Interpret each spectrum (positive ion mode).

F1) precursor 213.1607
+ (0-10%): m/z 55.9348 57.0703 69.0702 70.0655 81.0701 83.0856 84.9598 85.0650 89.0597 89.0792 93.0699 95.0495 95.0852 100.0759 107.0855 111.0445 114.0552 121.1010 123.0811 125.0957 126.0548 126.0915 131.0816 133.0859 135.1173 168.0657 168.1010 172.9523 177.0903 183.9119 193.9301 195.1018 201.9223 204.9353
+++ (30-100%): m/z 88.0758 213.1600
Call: Tentative composition C11H21N2O2+. (p = 0.60). Eluted at 9 s.
Peak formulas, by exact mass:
  70.0655 C4H8N+
  83.0856 C6H11+
  88.0758 C4H10NO+
  114.0552 C5H8NO2+ (C6H13N lost)
  131.0816 C5H11N2O2+ (C6H10 lost)
  135.1173 C10H15+ (CH6N2O2 lost)
  213.1600 C11H21N2O2+ (precursor)

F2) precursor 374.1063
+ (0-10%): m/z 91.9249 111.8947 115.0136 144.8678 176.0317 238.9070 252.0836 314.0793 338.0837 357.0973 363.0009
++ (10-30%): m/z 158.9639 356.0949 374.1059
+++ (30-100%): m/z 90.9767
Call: The ion is C13H21NNaO10+. This ion alone may not settle the call. Some main peaks are unassigned, so the spectrum may be mixed. Eluted at 19 s.

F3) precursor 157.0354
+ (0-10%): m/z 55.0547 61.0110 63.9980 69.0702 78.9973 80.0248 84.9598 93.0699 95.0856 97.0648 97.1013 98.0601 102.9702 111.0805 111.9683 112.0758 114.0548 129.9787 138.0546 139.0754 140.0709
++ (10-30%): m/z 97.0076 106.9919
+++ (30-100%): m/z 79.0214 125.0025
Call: Tentative composition C4H13O2S2+. (p = 0.51). Eluted at 26 s.
Peak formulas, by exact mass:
  79.0214 C2H7OS+ (C2H6OS lost)

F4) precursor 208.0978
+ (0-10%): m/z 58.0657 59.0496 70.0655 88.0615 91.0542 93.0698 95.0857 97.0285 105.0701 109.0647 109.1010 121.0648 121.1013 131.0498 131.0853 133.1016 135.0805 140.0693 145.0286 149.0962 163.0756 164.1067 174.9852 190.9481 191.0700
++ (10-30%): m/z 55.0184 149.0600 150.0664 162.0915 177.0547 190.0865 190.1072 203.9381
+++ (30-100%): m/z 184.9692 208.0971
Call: Tentative composition C11H14NO3+. (p = 0.69). Eluted at 30 s.
Peak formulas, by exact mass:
  55.0184 C3H3O+
  58.0657 C3H8N+
  59.0496 C3H7O+
  70.0655 C4H8N+
  91.0542 C7H7+
  93.0698 C7H9+
  95.0857 C7H11+
  97.0285 C5H5O2+
  105.0701 C8H9+
  109.0647 C7H9O+ (C4H5NO2 lost)
  109.1010 C8H13+ (C3HNO3 lost)
  121.0648 C8H9O+ (C3H5NO2 lost)
  121.1013 C9H13+ (C2HNO3 lost)
  131.0498 C9H7O+ (C2H7NO2 lost)
  131.0853 C10H11+ (CH3NO3 lost)
  133.1016 C10H13+ (CHNO3 lost)
  135.0805 C9H11O+ (C2H3NO2 lost)
  145.0286 C9H5O2+ (C2H9NO lost)
  149.0600 C9H9O2+ (C2H5NO lost)
  149.0962 C10H13O+ (CHNO2 lost)
  162.0915 C10H12NO+ (CH2O2 lost)
  163.0756 C10H11O2+ (CH3NO lost)
  164.1067 C10H14NO+ (CO2 lost)
  177.0547 C10H9O3+ (CH5N lost)
  190.0865 C11H12NO2+ (H2O lost)
  191.0700 C11H11O3+ (NH3 lost)
  208.0971 C11H14NO3+ (precursor)

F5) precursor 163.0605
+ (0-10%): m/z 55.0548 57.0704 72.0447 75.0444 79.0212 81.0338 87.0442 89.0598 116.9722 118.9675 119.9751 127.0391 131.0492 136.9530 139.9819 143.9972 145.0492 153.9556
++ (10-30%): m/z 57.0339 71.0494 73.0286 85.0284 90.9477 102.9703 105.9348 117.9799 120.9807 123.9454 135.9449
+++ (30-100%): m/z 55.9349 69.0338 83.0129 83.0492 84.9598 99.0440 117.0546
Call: The ion is C6H11O5+. (p = 1.00). Eluted at 77 s.
Peak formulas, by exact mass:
  55.0548 C4H7+
  57.0339 C3H5O+
  57.0704 C4H9+
  69.0338 C4H5O+ (C2H6O4 lost)
  71.0494 C4H7O+ (C2H4O4 lost)
  73.0286 C3H5O2+ (C3H6O3 lost)
  75.0444 C3H7O2+ (C3H4O3 lost)
  81.0338 C5H5O+ (CH6O4 lost)
  83.0129 C4H3O2+ (C2H8O3 lost)
  83.0492 C5H7O+ (CH4O4 lost)
  85.0284 C4H5O2+ (C2H6O3 lost)
  87.0442 C4H7O2+ (C2H4O3 lost)
  89.0598 C4H9O2+ (C2H2O3 lost)
  99.0440 C5H7O2+ (CH2O2 + H2O lost)
  117.0546 C5H9O3+ (CH2O2 lost)
  127.0391 C6H7O3+ (2 H2O lost)
  145.0492 C6H9O4+ (H2O lost)

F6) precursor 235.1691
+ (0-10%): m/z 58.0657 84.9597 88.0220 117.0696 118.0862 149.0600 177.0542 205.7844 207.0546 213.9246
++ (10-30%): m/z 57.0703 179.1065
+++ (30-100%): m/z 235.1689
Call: Ion C15H23O2+, likely [M+H]+ of C15H22O2; structure open. (p = 0.87). Eluted at 85 s.
Peak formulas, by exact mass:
  57.0703 C4H9+
  117.0696 C9H9+
  149.0600 C9H9O2+ (C6H14 lost)
  179.1065 C11H15O2+ (C4H8 lost)
  235.1689 C15H23O2+ (precursor)
Candidates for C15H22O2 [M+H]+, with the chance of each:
  3,5-Ditert-butyl-4-hydroxybenzaldehyde, CC(C)(C)c1cc(C=O)cc(C(C)(C)C)c1O (0.34)
  methyl 4-(2,3-dimethylpentan-2-yl)benzoate, CCC(C)C(C)(C)c1ccc(C(=O)OC)cc1 (0.08)
  3,5-Di-tert-butylsalicylaldehyde, CC(C)(C)c1cc(C=O)c(O)c(C(C)(C)C)c1 (0.08)
  none of these (0.50)

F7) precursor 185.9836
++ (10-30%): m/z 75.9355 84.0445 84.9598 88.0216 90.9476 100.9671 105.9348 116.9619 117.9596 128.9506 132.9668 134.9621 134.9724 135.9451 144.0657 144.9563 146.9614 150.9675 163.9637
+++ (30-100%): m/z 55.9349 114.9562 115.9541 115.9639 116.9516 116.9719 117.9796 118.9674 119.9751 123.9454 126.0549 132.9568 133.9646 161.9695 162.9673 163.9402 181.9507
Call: Reads as inorganic or metal-containing ion. (p = 0.80). Eluted at 98 s.

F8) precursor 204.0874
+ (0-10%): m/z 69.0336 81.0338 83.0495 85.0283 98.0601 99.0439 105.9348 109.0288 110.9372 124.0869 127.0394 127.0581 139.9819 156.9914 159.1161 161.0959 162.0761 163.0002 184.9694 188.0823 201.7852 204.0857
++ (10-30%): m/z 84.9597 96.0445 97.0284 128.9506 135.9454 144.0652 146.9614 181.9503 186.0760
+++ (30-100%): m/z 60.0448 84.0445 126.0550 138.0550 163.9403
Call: Tentatively N-acetylglucosamine, CC(=O)NC1C(O)OC(CO)C(O)C1O or a related isomer (C8H15NO6, [M+H-H2O]+). (p = 0.52). Eluted at 104 s.
Peak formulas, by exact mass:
  60.0448 C2H6NO+
  69.0336 C4H5O+
  81.0338 C5H5O+
  83.0495 C5H7O+
  84.0445 C4H6NO+
  85.0283 C4H5O2+
  96.0445 C5H6NO+
  97.0284 C5H5O2+
  98.0601 C5H8NO+
  99.0439 C5H7O2+
  109.0288 C6H5O2+ (C2H9NO3 lost)
  126.0550 C6H8NO2+ (C2H6O3 lost)
  127.0394 C6H7O3+ (C2H7NO2 lost)
  138.0550 C7H8NO2+ (CH6O3 lost)
  144.0652 C6H10NO3+ (C2H4O2 lost)
  162.0761 C6H12NO4+ (C2H2O lost)
  186.0760 C8H12NO4+ (H2O lost)
  204.0857 C8H14NO5+ (precursor)
Candidates, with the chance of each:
  N-acetylglucosamine, CC(=O)NC1C(O)OC(CO)C(O)C1O as [M+H-H2O]+ (0.20)
  N-Acetyl-glucopyranosylamine, CC(=O)NC1OC(CO)C(O)C(O)C1O as [M+H-H2O]+ (0.08)
  CC1=NC2C(O1)OC(CO)C(O)C2O as [M+H]+ (0.06)
  N-Acetyl-D-Mannosamine, CC(=O)NC(C=O)C(O)C(O)C(O)CO as [M+H-H2O]+ (0.04)
  none of these (0.62)

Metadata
Sample origin: Mus musculus
MS platform: Q Exactive
Study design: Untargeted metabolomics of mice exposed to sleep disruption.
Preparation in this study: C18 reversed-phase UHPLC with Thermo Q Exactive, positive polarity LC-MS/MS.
Run type: standard
Material: standard mix
Method: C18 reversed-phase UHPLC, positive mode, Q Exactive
Strain: C57BL/6N
Project: ONR MouseStudy
Keywords: Sleep disruption
